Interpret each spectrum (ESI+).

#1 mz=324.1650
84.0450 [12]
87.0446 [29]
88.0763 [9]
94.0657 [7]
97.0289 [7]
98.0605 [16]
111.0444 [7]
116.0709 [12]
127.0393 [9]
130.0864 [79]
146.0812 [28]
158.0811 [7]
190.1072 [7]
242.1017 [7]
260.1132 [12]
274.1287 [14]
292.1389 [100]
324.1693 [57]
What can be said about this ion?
Losses from the precursor: CH4O to 292.1389. Formula candidates: C13H26NO8+ (score 0.89, explains 93%). Under C13H26NO8+: assigned ions: 292.1389 C12H22NO7+, 274.1287 C12H20NO6+, 260.1132 C11H18NO6+, 190.1072 C8H16NO4+, 158.0811 C7H12NO3+, 127.0393 C6H7O3+, 111.0444 C6H7O2+, 97.0289 C5H5O2+, 87.0446 C4H7O2+. Eluted at 1.2 min.

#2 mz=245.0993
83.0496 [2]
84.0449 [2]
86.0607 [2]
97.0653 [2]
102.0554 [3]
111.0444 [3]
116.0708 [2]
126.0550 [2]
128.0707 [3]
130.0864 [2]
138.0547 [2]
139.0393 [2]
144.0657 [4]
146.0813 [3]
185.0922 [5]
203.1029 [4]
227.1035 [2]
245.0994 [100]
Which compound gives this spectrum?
Best ion formula, uncertain: C9H18NaO6+. Another ion of the same compound would help confirm this. Eluted at 1.1 min.

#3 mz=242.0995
99.0444 [1] [C5H7O2+]
108.0809 [2] [C7H10N+]
136.0754 [2] [C8H10NO+]
150.0544 [1] [C8H8NO2+]
150.0913 [4] [C9H12NO+]
154.0863 [1] [C8H12NO2+]
162.0550 [2]
164.0702 [1] [C9H10NO2+]
168.1016 [2] [C9H14NO2+]
182.1171 [2]
196.1323 [1]
201.0731 [3] [C7H14NaO5+]
210.0738 [1] [C8H13NNaO4+]
210.1125 [2]
224.0907 [4] [C9H15NNaO4+]
224.1286 [2]
224.1631 [3]
242.0996 [100] [C9H17NNaO5+ precursor]
What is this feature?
Best ion formula, uncertain: C9H17NNaO5+. A better scan would help confirm this. Eluted at 1.2 min.

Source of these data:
Source given for the study: environmental samples
MS platform: Q Exactive
Material: seawater dissolved organic matter
Setting: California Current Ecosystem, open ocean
Extract: solid-phase extraction, PPL cartridge
Data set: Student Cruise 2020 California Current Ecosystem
Tags: DOM, Ocean, CCE
MassIVE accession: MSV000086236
